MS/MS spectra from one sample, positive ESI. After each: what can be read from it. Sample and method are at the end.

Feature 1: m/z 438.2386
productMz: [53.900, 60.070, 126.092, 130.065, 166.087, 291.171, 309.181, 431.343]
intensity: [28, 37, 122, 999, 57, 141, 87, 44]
annotation: [null, null, "C7H12NO+", "C9H8N+", "C9H12NO2+", "C16H23N2O3+", "C16H25N2O4+", null]
Assignment: Ion C25H32N3O4+, likely [M+H]+ of C25H31N3O4; structure open. tR 222 s.

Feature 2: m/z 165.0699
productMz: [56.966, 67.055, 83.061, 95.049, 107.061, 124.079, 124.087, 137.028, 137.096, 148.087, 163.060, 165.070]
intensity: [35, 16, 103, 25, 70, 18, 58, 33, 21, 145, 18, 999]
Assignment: No formula scored well. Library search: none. tR 217 s.

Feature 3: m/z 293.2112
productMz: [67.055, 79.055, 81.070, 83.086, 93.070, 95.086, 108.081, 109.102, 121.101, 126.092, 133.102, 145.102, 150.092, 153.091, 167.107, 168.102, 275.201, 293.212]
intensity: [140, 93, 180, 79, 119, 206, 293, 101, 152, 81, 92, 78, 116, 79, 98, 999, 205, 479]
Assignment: The ion is C18H29O3+. tR 224 s.

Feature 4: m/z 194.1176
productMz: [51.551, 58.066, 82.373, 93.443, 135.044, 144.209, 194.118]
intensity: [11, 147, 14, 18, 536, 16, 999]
annotation: [null, "C3H8N+", null, null, "C8H7O2+ loss of C3H9N", null, "C11H16NO2+ precursor"]
Assignment: Tentatively (4-carboxyphenyl)methyl-trimethylazanium, C[N+](C)(C)Cc1ccc(C(=O)O)cc1 (C11H16NO2, [M]+). tR 232 s.
Candidates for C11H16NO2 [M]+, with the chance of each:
(4-carboxyphenyl)methyl-trimethylazanium, C[N+](C)(C)Cc1ccc(C(=O)O)cc1 (0.58)
(3-carboxyphenyl)methyl-trimethylazanium, C[N+](C)(C)Cc1cccc(C(=O)O)c1 (0.06)
none of these (0.36)

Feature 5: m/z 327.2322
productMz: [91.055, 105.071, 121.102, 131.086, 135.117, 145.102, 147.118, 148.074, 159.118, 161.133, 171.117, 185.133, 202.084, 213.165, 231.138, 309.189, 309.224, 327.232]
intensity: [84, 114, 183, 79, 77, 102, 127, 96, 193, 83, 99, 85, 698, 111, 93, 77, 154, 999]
annotation: ["C7H7+", "C8H9+", "C9H13+", "C10H11+", "C10H15+", "C11H13+", "C11H15+", null, "C12H15+", "C12H17+", "C13H15+", "C14H17+", null, "C16H21+", "C15H19O2+ loss of C7H12", null, null, "C22H31O2+ precursor"]
Assignment: The ion is C22H31O2+. tR 212 s.

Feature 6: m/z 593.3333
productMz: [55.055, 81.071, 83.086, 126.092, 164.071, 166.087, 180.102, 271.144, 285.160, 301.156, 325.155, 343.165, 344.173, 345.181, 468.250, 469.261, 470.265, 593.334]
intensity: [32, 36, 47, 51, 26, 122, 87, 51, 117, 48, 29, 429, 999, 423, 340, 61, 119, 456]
annotation: [null, null, "C6H11+", "C7H12NO+", null, "C9H12NO2+", "C10H14NO2+", "C16H19N2O2+", "C17H21N2O2+", "C17H21N2O3+", null, "C19H23N2O4+", "C19H24N2O4+•", "C19H25N2O4+", "C26H34N3O5+", "C28H37O6+", "C26H36N3O5+", "C33H45N4O6+ precursor"]
Assignment: Ion C33H45N4O6+, likely [M+H]+ of C33H44N4O6; structure open. Likely class: Tetrapyrroles and derivatives. tR 201 s.
Candidates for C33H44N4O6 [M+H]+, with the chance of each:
CCC1=C(C)C(Cc2[nH]c(C=C3N=C(CC4NC(=O)C(C)C4CC)C(C)=C3CCC(=O)O)c(CCC(=O)O)c2C)NC1=O (in silico) (0.16)
none of these (0.84)

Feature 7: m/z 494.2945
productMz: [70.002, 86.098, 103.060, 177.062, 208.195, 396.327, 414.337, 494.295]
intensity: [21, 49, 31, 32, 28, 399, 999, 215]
annotation: [null, "C5H12N+", null, null, null, "C27H42NO+ loss of H2O4S", "C27H44NO2+ loss of SO3", "C27H44NO5S+ precursor"]
Assignment: Tentative composition C27H44NO5S+. tR 209 s.

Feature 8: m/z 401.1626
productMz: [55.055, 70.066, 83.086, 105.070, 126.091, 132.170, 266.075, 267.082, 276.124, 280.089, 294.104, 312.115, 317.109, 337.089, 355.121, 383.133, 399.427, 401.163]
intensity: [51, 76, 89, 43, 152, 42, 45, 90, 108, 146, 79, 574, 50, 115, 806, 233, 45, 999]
annotation: ["C4H7+", "C4H8N+", "C6H11+", "C8H9+", "C7H12NO+", null, "C17H13ClN+", "C17H14ClN+•", null, "C18H15ClN+", "C19H17ClN+", "C19H19ClNO+ loss of C3H7NO2", null, "C20H16ClNO2+•", "C20H20ClN2O2+ loss of C2H6O", null, null, "C22H26ClN2O3+ precursor"]
Assignment: Ion C22H26ClN2O3+, likely [M+H]+ of C22H25ClN2O3; structure open. tR 206 s.
Candidates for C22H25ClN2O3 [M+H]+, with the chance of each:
CCOC(=O)N1CCC(C2(O)c3ccc(Cl)cc3CCc3cccnc32)CC1 (0.29)
CCOC(=O)N1CCC(C2c3ccc(Cl)cc3C(O)Cc3cccnc32)CC1 (0.09)
CCOC(=O)N1CCC(O)(C2c3ccc(Cl)cc3CCc3cccnc32)CC1 (0.08)
none of these (0.54)

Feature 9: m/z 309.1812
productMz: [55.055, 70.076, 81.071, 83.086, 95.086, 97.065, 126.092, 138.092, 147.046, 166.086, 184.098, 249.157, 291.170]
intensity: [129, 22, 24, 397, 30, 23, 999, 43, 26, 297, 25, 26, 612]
annotation: ["C4H7+", null, null, "C6H11+", null, null, "C7H12NO+", "C8H12NO+", null, "C9H12NO2+", null, null, "C16H23N2O3+ loss of H2O"]
Assignment: Tentative composition C16H25N2O4+. This spectrum alone may not be enough to confirm it. tR 228 s.

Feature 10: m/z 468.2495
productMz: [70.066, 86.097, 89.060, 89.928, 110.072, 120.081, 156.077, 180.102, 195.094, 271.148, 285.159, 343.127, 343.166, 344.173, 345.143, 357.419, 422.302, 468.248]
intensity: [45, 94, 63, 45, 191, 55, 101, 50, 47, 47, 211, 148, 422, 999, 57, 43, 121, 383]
annotation: ["C4H8N+", "C5H12N+", null, null, "C5H8N3+", "C8H10N+", "C6H10N3O2+", "C10H14NO2+", null, "C21H19+", "C17H21N2O2+", null, "C19H23N2O4+", "C19H24N2O4+•", null, null, null, "C26H34N3O5+ precursor"]
Assignment: Tentative composition C26H34N3O5+. This spectrum alone may not be enough to confirm it. tR 204 s.

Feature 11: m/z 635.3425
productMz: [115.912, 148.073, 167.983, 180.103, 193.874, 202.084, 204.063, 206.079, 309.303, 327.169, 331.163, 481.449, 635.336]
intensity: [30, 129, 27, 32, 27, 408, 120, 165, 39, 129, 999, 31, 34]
annotation: [null, "C7H11NNaO+", null, null, null, "C10H13NNaO2+", "C9H11NNaO3+", "C9H13NNaO3+", null, "C17H24N2NaO3+", null, null, "C33H48N4NaO7+ precursor"]
Assignment: Tentative composition C33H48N4NaO7+. This scan alone may not settle the call. tR 224 s.

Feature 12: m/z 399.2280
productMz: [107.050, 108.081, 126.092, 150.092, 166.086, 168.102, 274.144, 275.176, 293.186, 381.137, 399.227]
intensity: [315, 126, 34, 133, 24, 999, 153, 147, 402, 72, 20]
annotation: ["C7H7O+", "C7H10N+", null, "C9H12NO+", null, "C9H14NO2+", "C16H20NO3+", "C16H23N2O2+", "C16H25N2O3+", null, "C23H31N2O4+ precursor"]
Assignment: Ion C23H31N2O4+, likely [M+H]+ of C23H30N2O4; structure open. tR 225 s.

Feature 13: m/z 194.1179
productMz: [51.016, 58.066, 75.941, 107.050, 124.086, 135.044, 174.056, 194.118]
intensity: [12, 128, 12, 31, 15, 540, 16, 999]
annotation: [null, "C3H8N+", null, "C7H7O+ loss of C4H9NO", null, "C8H7O2+ loss of C3H9N", null, "C11H16NO2+ precursor"]
Assignment: Tentatively (4-carboxyphenyl)methyl-trimethylazanium, C[N+](C)(C)Cc1ccc(C(=O)O)cc1 (C11H16NO2, [M]+). tR 214 s.
Candidates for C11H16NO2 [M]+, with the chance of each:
(4-carboxyphenyl)methyl-trimethylazanium, C[N+](C)(C)Cc1ccc(C(=O)O)cc1 (0.58)
(3-carboxyphenyl)methyl-trimethylazanium, C[N+](C)(C)Cc1cccc(C(=O)O)c1 (0.06)
none of these (0.36)

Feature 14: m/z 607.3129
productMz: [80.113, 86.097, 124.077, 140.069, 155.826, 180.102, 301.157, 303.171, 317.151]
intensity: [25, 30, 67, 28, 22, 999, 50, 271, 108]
annotation: [null, null, "C7H10NO+", null, null, "C10H14NO2+", null, "C17H23N2O3+", "C17H21N2O4+"]
Assignment: Tentative composition C33H43N4O7+. tR 213 s.

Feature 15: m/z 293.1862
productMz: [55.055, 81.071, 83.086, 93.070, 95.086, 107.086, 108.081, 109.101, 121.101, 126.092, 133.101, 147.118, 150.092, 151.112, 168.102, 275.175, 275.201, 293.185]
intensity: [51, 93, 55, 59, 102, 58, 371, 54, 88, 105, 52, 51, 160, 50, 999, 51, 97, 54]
annotation: ["C4H7+", "C6H9+", "C6H11+", "C7H9+", "C7H11+", "C8H11+", "C7H10N+", "C8H13+", "C9H13+", "C7H12NO+", "C10H13+", "C11H15+", "C9H12NO+", "C10H15O+", "C9H14NO2+", null, null, "C16H25N2O3+ precursor"]
Assignment: The ion is C16H25N2O3+. This scan alone may not settle the call. tR 226 s.

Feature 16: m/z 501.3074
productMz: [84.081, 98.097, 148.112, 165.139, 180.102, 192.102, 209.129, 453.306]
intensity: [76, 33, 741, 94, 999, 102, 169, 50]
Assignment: Tentative composition C26H45O9+. This ion alone may not settle the call. Some main peaks are unassigned, so the spectrum may be mixed. tR 237 s.

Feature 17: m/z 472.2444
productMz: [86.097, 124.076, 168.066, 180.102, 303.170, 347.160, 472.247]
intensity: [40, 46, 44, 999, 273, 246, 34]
annotation: [null, "C7H10NO+", "C8H10NO3+", "C10H14NO2+", "C17H23N2O3+", "C18H23N2O5+", "C25H34N3O6+ precursor"]
Assignment: Tentative composition C25H34N3O6+. This scan alone may not settle the call. tR 199 s.

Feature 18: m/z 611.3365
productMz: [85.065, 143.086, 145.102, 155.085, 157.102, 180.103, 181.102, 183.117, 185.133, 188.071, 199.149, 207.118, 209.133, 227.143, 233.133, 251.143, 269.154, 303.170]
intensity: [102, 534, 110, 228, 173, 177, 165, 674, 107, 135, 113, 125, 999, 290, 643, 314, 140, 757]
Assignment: Small ions: 157.102 C12H13+, 155.085 C12H11+, 145.102 C11H13+, 143.086 C11H11+, 85.065 C5H9O+. No formula scored well. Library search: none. tR 214 s.

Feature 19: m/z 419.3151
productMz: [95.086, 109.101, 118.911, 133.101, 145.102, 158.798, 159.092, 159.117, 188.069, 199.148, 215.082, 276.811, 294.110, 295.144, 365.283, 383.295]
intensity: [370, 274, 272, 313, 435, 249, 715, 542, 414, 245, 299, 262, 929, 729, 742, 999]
annotation: ["C7H11+", "C8H13+", null, "C10H13+", "C11H13+", null, null, "C12H15+", null, "C15H19+", null, null, null, null, "C26H37O+ loss of 3 H2O", "C26H39O2+ loss of 2 H2O"]
Assignment: Tentative composition C26H43O4+. tR 222 s.

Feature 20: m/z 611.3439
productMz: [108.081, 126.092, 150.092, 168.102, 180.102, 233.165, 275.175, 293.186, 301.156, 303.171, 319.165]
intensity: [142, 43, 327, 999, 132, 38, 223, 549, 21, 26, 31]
annotation: ["C7H10N+", "C7H12NO+", "C9H12NO+", "C9H14NO2+", "C10H14NO2+", null, "C16H23N2O2+", "C16H25N2O3+", null, null, null]
Assignment: Tentative composition C33H47N4O7+. Likely class: Tetrapyrroles and derivatives. This scan alone may not settle the call. tR 233 s.

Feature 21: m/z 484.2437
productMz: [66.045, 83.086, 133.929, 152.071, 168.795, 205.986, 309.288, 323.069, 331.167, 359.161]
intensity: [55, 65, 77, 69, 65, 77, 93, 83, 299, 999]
annotation: [null, "C6H11+", null, "C8H10NO2+", null, null, null, null, "C18H23N2O4+", "C19H23N2O5+"]
Assignment: Ion C26H34N3O6+, likely [M+H]+ of C26H33N3O6; structure open. tR 216 s.

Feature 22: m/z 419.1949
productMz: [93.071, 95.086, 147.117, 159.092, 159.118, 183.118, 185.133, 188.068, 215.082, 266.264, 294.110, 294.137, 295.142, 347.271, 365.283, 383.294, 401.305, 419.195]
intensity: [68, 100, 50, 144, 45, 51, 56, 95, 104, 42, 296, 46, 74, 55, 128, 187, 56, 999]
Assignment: Small ions: 159.092 C10H11N2+, 147.117 C11H15+, 95.086 C7H11+, 93.071 C7H9+. No formula scored well. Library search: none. tR 221 s.

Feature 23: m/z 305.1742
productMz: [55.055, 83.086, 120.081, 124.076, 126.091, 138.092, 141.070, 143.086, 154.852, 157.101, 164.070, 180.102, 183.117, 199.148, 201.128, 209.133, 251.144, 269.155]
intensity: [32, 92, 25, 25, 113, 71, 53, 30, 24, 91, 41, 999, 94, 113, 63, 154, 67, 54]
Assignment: Small ions: 157.101 C12H13+, 141.070 C11H9+, 138.092 C8H12NO+, 126.091 C7H12NO+, 83.086 C6H11+. No formula scored well. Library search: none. tR 219 s.

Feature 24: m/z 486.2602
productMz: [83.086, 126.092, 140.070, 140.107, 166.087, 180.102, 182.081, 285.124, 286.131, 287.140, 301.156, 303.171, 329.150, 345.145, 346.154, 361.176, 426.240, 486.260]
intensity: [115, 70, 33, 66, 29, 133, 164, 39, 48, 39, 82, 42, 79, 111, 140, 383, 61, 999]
annotation: ["C6H11+", "C7H12NO+", "C7H10NO2+", "C8H14NO+", "C9H12NO2+", "C10H14NO2+", "C9H12NO3+", "C16H17N2O3+", "C16H18N2O3+•", "C16H19N2O3+", "C17H21N2O3+", "C17H23N2O3+", "C18H21N2O4+", "C18H21N2O5+", "C18H22N2O5+•", "C19H25N2O5+", "C24H32N3O4+ loss of C2H4O2", "C26H36N3O6+ precursor"]
Assignment: Ion C26H36N3O6+, likely [M+H]+ of C26H35N3O6; structure open. tR 232 s.

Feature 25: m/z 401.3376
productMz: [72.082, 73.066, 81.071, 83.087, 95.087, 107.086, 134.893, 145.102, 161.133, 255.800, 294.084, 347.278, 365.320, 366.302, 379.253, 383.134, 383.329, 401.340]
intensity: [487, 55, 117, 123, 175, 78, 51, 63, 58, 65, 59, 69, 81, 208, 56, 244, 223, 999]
annotation: ["C4H10N+", "C4H9O+", "C6H9+", "C6H11+", "C7H11+", "C8H11+", null, "C11H13+", "C12H17+", null, null, null, null, "C22H40NO3+ loss of H2O + NH3", null, null, "C22H43N2O3+ loss of H2O", "C22H45N2O4+ precursor"]
Assignment: Tentative composition C22H45N2O4+. tR 220 s.
Candidates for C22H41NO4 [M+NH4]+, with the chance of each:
CCCCCCCCC=CCCCCCCCC(=O)NC(CO)C(=O)OC (0.08)
6-hydroxyhexyl 3-methyl-2-(undec-10-enoylamino)butanoate, C=CCCCCCCCCC(=O)NC(C(=O)OCCCCCCO)C(C)C (0.04)
none of these (0.88)

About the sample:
Species: Homo sapiens
Acquired on: Q Exactive
Sample: treatment: anti-inflammatory diet; extract: methanol-water (1:1); method: C18 reverse phase, ESI positive, Q Exactive; material: feces; time: visit T2; clinical group: rheumatoid arthritis
Data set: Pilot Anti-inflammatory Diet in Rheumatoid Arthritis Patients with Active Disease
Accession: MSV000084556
